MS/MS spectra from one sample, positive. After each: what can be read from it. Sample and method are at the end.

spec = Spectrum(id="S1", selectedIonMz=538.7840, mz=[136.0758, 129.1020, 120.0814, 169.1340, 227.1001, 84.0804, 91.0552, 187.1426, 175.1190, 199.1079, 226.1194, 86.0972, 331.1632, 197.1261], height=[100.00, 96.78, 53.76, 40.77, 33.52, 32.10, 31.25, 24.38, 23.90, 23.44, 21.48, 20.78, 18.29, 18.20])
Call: Fragments with one fitting formula: 91.0552 C7H7+, 86.0972 C5H12N+, 84.0804 C5H10N+. Possible markers: 91.0552 (benzyl or tropylium), 86.0972 (leucine or isoleucine immonium), 84.0804 (lysine or pipecolate immonium). No confident formula. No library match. RT 4.9 min.

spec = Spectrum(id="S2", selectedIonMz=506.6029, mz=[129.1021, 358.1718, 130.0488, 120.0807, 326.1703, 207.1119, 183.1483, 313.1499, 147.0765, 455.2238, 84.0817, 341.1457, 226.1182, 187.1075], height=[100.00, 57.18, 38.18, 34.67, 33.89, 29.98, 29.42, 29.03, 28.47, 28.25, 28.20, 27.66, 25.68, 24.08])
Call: Fragments with one fitting formula: 84.0817 C5H10N+. Possible markers: 84.0817 (lysine or pipecolate immonium). No confident formula. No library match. RT 4.9 min.

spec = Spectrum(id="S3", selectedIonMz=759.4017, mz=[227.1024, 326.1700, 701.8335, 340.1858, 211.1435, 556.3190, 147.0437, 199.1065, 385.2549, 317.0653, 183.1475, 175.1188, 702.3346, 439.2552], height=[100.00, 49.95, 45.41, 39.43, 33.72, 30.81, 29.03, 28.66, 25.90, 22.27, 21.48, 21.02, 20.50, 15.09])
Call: Neutral losses: C8H13NO5 to 556.3190. No confident formula. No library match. RT 4.9 min.

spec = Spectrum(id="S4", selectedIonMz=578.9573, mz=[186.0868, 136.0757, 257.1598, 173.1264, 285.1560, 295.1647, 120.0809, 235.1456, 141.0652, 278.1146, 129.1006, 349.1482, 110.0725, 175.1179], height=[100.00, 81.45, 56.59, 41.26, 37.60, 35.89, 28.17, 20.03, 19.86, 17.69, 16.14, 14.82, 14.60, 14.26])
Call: No confident formula. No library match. RT 4.9 min.

spec = Spectrum(id="S5", selectedIonMz=695.3642, mz=[695.3628, 222.1117, 293.1859, 317.0656, 223.1148, 316.1879, 531.3136, 513.3059, 136.0754, 221.1258, 678.3356, 197.1274, 165.0520, 294.1899], height=[100.00, 53.12, 27.59, 14.88, 9.45, 8.42, 8.39, 6.59, 5.85, 5.79, 5.69, 5.47, 4.69, 4.50], assignment=["precursor", "C12H16NO3+", "C16H25N2O3+", "", "", "", "", "", "C8H10NO+", "", "C37H48N3O9+ (loss of NH3)", "C10H17N2O2+", "C4H9N2O5+", ""])
Call: Ion C37H51N4O9+, likely [M+H]+ of C37H50N4O9; structure open. Estimated probability 0.74. RT 4.9 min.
Structure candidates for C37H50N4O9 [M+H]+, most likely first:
NCCCN(CCCCN(CCCNC(=O)CCc1ccc(O)c(O)c1)C(=O)CCc1ccc(O)c(O)c1)C(=O)CCc1ccc(O)c(O)c1 (27%)
O=C(CCc1ccc(O)c(O)c1)NCCCNCCCCN(CCCNC(=O)CCc1ccc(O)c(O)c1)C(=O)CCc1ccc(O)c(O)c1 (in silico) (11%)
not listed (62%)

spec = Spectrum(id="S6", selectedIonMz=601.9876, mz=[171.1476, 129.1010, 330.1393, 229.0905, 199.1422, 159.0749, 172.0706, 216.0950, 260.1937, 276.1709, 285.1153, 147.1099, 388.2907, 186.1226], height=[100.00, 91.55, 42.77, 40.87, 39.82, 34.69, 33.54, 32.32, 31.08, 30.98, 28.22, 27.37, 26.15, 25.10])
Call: No confident formula. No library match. RT 4.9 min.

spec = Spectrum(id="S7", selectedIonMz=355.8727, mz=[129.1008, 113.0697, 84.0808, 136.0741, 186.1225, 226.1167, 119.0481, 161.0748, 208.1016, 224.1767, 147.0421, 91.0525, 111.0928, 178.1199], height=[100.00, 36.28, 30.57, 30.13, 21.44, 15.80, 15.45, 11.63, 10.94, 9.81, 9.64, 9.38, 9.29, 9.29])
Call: Fragments with one fitting formula: 111.0928 C6H11N2+, 84.0808 C5H10N+. Possible markers: 84.0808 (lysine or pipecolate immonium). No confident formula. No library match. RT 4.9 min.

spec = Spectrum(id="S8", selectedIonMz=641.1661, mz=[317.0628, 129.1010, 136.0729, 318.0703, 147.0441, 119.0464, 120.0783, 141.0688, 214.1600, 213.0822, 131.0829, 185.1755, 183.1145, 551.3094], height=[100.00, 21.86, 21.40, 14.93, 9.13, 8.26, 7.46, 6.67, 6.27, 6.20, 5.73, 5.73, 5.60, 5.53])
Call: Neutral losses: C12H20O10 to 317.0628. No confident formula. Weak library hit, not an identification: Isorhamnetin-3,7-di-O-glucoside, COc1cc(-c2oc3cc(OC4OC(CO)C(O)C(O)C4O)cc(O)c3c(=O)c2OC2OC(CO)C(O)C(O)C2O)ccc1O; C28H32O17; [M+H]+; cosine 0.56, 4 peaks. RT 5.0 min.

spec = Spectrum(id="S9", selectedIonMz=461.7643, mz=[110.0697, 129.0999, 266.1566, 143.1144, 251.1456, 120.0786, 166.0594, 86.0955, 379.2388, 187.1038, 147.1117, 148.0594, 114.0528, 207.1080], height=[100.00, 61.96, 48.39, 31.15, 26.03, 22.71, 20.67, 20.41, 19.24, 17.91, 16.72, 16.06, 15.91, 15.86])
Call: Fragments with one fitting formula: 147.1117 C6H15N2O2+, 86.0955 C5H12N+. Possible markers: 86.0955 (leucine or isoleucine immonium). No confident formula. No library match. RT 5.0 min.

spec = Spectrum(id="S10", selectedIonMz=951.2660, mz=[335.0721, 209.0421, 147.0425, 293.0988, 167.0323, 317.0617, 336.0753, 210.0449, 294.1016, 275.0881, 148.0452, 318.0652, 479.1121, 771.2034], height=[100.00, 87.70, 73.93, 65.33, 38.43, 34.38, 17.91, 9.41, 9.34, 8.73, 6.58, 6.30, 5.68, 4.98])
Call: Ion formula probably C43H49O24+. What was isolated is the M+2 isotope of that ion. RT 5.0 min.

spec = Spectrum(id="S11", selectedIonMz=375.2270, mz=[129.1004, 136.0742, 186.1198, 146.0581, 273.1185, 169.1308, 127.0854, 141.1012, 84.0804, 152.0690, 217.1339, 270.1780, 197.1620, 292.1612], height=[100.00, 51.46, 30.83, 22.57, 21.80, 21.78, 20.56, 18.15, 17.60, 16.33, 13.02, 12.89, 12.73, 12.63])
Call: Fragments with one fitting formula: 84.0804 C5H10N+. Possible markers: 84.0804 (lysine or pipecolate immonium). No confident formula. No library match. RT 5.0 min.

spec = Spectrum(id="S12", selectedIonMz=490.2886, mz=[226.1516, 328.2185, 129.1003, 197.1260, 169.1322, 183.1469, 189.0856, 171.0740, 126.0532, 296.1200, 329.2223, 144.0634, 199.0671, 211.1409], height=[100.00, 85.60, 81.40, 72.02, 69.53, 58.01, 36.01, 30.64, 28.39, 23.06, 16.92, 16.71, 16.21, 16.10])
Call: No confident formula. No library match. RT 5.0 min.

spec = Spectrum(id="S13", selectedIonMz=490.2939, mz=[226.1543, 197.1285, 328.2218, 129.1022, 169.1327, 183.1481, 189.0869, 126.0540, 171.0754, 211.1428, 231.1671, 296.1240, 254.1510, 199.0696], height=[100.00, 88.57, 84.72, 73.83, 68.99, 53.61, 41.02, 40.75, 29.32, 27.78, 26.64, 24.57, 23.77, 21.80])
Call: Candidate ion formulas, none certain: C23H44N3O6S+ 0.13. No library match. RT 5.0 min.

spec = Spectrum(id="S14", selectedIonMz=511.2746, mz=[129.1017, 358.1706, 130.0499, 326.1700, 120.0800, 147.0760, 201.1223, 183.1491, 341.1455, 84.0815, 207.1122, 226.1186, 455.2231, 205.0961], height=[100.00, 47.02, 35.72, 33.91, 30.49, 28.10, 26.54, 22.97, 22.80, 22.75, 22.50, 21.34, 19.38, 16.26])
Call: Fragments with one fitting formula: 130.0499 C5H8NO3+, 84.0815 C5H10N+. Possible markers: 84.0815 (lysine or pipecolate immonium). No confident formula. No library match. RT 5.0 min.

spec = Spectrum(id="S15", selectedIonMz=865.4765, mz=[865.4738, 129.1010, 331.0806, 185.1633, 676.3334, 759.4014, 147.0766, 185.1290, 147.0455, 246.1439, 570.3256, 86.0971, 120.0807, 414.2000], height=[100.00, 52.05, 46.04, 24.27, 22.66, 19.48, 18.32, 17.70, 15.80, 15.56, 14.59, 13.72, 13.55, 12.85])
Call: Fragments with one fitting formula: 86.0971 C5H12N+. Possible markers: 86.0971 (leucine or isoleucine immonium). No confident formula. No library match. RT 5.1 min.

spec = Spectrum(id="S16", selectedIonMz=981.2852, mz=[331.0802, 332.0837, 947.2775, 785.2242, 493.1335, 177.0537, 209.0430, 335.0744, 323.1122, 317.0637, 293.1010, 147.0439, 786.2269, 948.2844], height=[100.00, 21.22, 20.58, 18.52, 17.88, 17.60, 14.00, 13.57, 12.77, 10.69, 9.20, 8.69, 8.51, 7.70], assignment=["C17H15O7+", "", "", "C38H41O18+", "C23H25O12+", "C10H9O3+", "C10H9O5+", "C16H15O8+", "C16H19O7+", "C16H13O7+", "C15H17O6+", "C9H7O2+", "", ""])
Call: Ion formula probably C44H53O25+. Estimated probability 0.63. RT 5.1 min.

spec = Spectrum(id="S17", selectedIonMz=965.2946, mz=[349.0923, 223.0605, 147.0446, 293.1028, 181.0503, 331.0823, 317.0664, 350.0963, 294.1065, 224.0638, 148.0479, 111.0462, 182.0528, 332.0840], height=[100.00, 99.41, 73.14, 61.38, 46.26, 32.71, 27.66, 19.03, 10.78, 10.31, 8.51, 6.73, 6.53, 6.48], assignment=["C17H17O8+", "C11H11O5+", "C9H7O2+", "C15H17O6+", "C9H9O4+", "C17H15O7+", "C16H13O7+", "", "", "", "", "", "", ""])
Call: Ion C44H53O24+, likely [M+H]+ of C44H52O24; structure open. Estimated probability 0.87. RT 5.1 min.

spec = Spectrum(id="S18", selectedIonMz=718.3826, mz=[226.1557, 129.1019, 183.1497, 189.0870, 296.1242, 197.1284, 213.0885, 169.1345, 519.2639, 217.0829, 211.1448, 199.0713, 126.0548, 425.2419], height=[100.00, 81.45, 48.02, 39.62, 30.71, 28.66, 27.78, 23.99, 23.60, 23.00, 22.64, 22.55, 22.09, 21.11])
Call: Fragments with one fitting formula: 169.1345 C9H17N2O+. No confident formula. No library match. RT 5.1 min.

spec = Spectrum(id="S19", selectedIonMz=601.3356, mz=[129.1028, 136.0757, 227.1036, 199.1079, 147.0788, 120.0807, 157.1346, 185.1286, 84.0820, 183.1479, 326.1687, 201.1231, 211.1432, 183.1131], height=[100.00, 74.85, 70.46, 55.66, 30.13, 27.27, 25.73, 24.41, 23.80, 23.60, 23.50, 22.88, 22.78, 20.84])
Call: Fragments with one fitting formula: 157.1346 C8H17N2O+, 84.0820 C5H10N+. Possible markers: 84.0820 (lysine or pipecolate immonium). No confident formula. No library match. RT 5.1 min.

spec = Spectrum(id="S20", selectedIonMz=441.3102, mz=[185.1659, 213.1611, 116.0716, 229.1559, 86.0977, 186.1691, 214.1643], height=[100.00, 51.76, 32.20, 23.57, 14.75, 6.98, 6.59], assignment=["C10H21N2O+", "C11H21N2O2+", "C5H10NO2+", "C11H21N2O3+", "C5H12N+", "", ""])
Call: Ion C22H41N4O5+, likely [M+H]+ of C22H40N4O5; structure open. This scan alone may not settle the call. Estimated probability 0.72. RT 5.2 min.

spec = Spectrum(id="S21", selectedIonMz=312.1252, mz=[145.0291, 177.0538, 117.0357, 146.0320, 223.0770, 149.0618, 145.0650, 181.0667, 249.0562, 120.0764, 178.0564, 251.0677, 136.0768, 223.8547], height=[100.00, 80.13, 50.73, 26.83, 16.10, 12.21, 10.21, 8.73, 8.73, 8.31, 8.11, 8.11, 7.68, 7.68], assignment=["C9H5O2+", "C10H9O3+", "", "", "C15H11O2+ (loss of C3H7NO2)", "", "C10H9O+", "", "C16H9O3+ (loss of C2H9NO)", "", "", "", "C8H10NO+", ""])
Call: Ion formula probably C18H18NO4+. Estimated probability 0.80. RT 5.2 min.

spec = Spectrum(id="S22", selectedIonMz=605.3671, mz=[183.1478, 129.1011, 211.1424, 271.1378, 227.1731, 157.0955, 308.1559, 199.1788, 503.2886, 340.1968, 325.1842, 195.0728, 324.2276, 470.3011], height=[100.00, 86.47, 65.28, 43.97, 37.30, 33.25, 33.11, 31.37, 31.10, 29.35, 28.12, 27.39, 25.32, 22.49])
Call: No confident formula. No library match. RT 5.2 min.

spec = Spectrum(id="S23", selectedIonMz=358.2673, mz=[86.0971, 199.1796, 177.0518, 145.0278, 245.1851, 200.1812, 132.1002, 227.1737, 117.0323, 149.0604, 120.0786, 134.0369, 164.0477, 157.1166], height=[100.00, 97.85, 57.52, 30.74, 30.08, 20.84, 14.86, 13.53, 11.98, 11.31, 7.24, 7.02, 5.25, 5.17], assignment=["C5H12N+", "C11H23N2O+", "", "C9H5O2+", "C12H25N2O3+", "", "", "C12H23N2O2+", "", "C9H9O2+", "", "", "", ""])
Call: Ion formula probably C18H36N3O4+. This scan alone may not settle the call. Estimated probability 0.89. RT 5.2 min.
Structure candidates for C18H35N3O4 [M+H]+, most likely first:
Ile-Ile-Ile, CCC(C)C(N)C(=O)NC(C(=O)NC(C(=O)O)C(C)CC)C(C)CC (12%)
Leu-leu-leu, CC(C)CC(N)C(=O)NC(CC(C)C)C(=O)NC(CC(C)C)C(=O)O (12%)
Ile-Leu-Leu, CCC(C)C(N)C(=O)NC(CC(C)C)C(=O)NC(CC(C)C)C(=O)O (4%)
Ile-Ile-Leu, CCC(C)C(N)C(=O)NC(C(=O)NC(CC(C)C)C(=O)O)C(C)CC (4%)
Leu-Ile-Ile, CCC(C)C(NC(=O)C(NC(=O)C(N)CC(C)C)C(C)CC)C(=O)O (4%)
not listed (64%)

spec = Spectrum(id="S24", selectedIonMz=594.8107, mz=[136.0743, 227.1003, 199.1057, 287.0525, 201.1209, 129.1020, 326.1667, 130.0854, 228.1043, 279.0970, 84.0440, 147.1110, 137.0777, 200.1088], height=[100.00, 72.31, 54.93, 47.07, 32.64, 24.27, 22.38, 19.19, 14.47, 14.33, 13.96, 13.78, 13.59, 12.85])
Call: No confident formula. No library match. RT 5.2 min.

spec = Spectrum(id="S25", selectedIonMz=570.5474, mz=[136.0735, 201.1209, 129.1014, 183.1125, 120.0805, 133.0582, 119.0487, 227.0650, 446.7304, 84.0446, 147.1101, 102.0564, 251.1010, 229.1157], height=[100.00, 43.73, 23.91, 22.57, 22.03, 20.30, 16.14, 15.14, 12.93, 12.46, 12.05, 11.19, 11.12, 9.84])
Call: Fragments with one fitting formula: 84.0446 C4H6NO+. No confident formula. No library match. RT 5.3 min.

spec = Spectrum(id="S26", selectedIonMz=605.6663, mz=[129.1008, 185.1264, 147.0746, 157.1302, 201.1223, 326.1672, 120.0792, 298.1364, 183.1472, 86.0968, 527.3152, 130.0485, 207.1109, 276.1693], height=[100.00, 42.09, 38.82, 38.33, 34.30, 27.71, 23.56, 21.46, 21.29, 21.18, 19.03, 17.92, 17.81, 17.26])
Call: Fragments with one fitting formula: 86.0968 C5H12N+. Possible markers: 86.0968 (leucine or isoleucine immonium). No confident formula. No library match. RT 5.3 min.

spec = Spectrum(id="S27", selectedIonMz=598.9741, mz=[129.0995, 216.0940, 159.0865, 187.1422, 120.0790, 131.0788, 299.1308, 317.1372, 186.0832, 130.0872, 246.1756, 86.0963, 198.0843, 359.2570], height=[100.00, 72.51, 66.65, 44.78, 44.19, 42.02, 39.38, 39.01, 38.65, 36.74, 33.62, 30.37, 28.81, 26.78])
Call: Fragments with one fitting formula: 130.0872 C6H12NO2+, 86.0963 C5H12N+. Possible markers: 86.0963 (leucine or isoleucine immonium). No confident formula. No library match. RT 5.3 min.

spec = Spectrum(id="S28", selectedIonMz=638.3010, mz=[222.1103, 293.1830, 456.2442, 474.2546, 457.2410, 638.3001, 475.2579, 223.1131, 294.1857, 236.1259, 123.0426, 129.1008, 165.0533, 458.2390], height=[100.00, 62.74, 58.40, 54.64, 23.21, 21.41, 15.70, 12.65, 11.59, 9.95, 6.49, 6.28, 4.89, 4.22], assignment=["", "", "C32H30N3+", "C32H32N3O+", "", "precursor", "", "", "", "", "", "", "", "C22H36NO9+"])
Call: Ion C34H44N3O9+, likely [M+H]+ of C34H43N3O9; structure open. This scan alone may not settle the call. Estimated probability 0.71. RT 5.4 min.
Structure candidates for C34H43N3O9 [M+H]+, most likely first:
O=C(CCc1ccc(O)c(O)c1)NCCCCN(CCCNC(=O)CCc1ccc(O)c(O)c1)C(=O)CCc1ccc(O)c(O)c1 (35%)
not listed (65%)

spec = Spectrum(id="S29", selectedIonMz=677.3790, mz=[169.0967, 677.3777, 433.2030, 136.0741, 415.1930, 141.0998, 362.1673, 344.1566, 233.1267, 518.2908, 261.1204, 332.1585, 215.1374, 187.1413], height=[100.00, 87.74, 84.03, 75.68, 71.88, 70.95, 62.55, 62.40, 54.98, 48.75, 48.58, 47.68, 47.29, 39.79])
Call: No confident formula. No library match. RT 5.4 min.

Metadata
Sample origin: Solanum tuberosum
MS platform: maXis Impact
Preparation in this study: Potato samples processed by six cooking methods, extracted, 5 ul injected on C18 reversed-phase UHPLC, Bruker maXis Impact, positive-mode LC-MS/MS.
Run details: strain: All Blue; flesh color: Purple; treatment: Baked; material: potato tuber; method: C18 reversed-phase, positive polarity, maXis Impact
Project: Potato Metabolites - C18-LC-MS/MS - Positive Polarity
Keywords: Potato metabolites
